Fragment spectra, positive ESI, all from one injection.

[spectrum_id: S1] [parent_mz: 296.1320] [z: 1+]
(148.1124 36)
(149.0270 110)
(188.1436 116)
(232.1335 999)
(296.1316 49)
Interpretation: Ion C15H22NO3S+, likely [M+H]+ of C15H21NO3S; structure open. Confidence 0.90. Observed at 2.5 min.
Peaks:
296.1316 precursor
232.1335 C14H18NO2+ (CH4OS lost)
188.1436 C13H18N+
149.0270 C5H9O3S+

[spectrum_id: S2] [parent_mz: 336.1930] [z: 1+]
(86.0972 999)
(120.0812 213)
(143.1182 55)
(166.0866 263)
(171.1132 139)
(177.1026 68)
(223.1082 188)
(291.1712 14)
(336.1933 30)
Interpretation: [M+H]+ of C17H25N3O4; a weak lead is Ile-Gly-Phe, CCC(C)C(N)C(=O)NCC(=O)NC(Cc1ccccc1)C(=O)O or something close to it. Class: Polypeptides. Confidence 0.60. Observed at 3.0 min.
Chance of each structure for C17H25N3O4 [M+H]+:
Ile-Gly-Phe, CCC(C)C(N)C(=O)NCC(=O)NC(Cc1ccccc1)C(=O)O: 0.60
Leu-Gly-Phe, CC(C)CC(N)C(=O)NCC(=O)NC(Cc1ccccc1)C(=O)O: 0.15
other: 0.25
Peaks:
336.1933 precursor
223.1082 C11H15N2O3+
177.1026 C10H13N2O+
171.1132 C8H15N2O2+
166.0866 C9H12NO2+
143.1182 C7H15N2O+
120.0812 C8H10N+
86.0972 C5H12N+

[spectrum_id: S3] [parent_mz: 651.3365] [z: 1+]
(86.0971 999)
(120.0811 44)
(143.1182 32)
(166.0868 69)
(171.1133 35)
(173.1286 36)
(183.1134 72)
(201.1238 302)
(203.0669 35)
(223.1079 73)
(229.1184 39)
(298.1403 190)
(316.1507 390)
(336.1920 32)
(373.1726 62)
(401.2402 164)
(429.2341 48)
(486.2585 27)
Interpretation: Best ion formula, uncertain: C30H47N6O10+. Confidence 0.52. Observed at 3.2 min.
Peaks:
373.1726 C15H25N4O7+
201.1238 C9H17N2O3+
183.1134 C9H15N2O2+
166.0868 C9H12NO2+
120.0811 C8H10N+
86.0971 C5H12N+

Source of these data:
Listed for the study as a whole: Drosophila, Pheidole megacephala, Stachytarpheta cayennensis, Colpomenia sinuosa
MS platform: Q Exactive
Method: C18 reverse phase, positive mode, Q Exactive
Latitude and longitude as deposited: 21.63 N, 158.04 W
Extract: methanol-water (4:1)
Material: insect
Data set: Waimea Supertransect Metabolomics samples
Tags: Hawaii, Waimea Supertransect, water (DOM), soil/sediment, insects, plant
